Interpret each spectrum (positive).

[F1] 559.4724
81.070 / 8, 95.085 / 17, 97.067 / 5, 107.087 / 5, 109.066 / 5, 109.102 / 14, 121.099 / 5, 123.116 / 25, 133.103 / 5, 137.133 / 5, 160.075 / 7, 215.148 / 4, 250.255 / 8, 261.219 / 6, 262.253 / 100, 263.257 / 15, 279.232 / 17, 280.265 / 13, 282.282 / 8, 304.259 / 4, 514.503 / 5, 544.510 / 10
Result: Best ion formula, uncertain: C36H63O4+. Much of the strong signal is not assigned to this ion. RT 662 s.

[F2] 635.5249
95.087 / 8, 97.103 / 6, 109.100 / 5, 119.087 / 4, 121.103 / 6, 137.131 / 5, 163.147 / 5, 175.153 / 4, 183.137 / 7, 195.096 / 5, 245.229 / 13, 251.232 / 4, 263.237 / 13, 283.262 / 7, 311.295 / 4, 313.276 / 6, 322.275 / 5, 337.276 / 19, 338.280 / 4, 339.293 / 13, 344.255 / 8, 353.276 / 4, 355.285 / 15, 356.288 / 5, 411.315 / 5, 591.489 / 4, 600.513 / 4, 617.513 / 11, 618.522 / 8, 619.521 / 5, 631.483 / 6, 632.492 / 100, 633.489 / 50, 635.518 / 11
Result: Best ion formula, uncertain: C39H71O6+. This ion alone may not settle the call. Much of the strong signal is not assigned to this ion. RT 669 s.

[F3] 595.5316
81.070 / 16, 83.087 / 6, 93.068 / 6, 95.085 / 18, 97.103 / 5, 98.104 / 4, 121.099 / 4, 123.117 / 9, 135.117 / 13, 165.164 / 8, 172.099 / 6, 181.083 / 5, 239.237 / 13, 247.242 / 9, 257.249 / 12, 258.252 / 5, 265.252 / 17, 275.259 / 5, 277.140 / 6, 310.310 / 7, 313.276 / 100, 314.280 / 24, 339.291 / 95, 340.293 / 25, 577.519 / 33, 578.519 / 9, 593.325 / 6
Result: Ion formula C37H71O5+; adduct and structure open. RT 697 s.

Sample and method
Source given for the study: food metagenome
Instrument: maXis
Preparation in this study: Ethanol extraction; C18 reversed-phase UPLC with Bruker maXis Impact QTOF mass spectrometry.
Method: C18 RP-UPLC, Bruker maXis Impact QTOF
Material: food
Extract: ethanol
Project: ONR - Human Diet - QTOF
Keywords: food
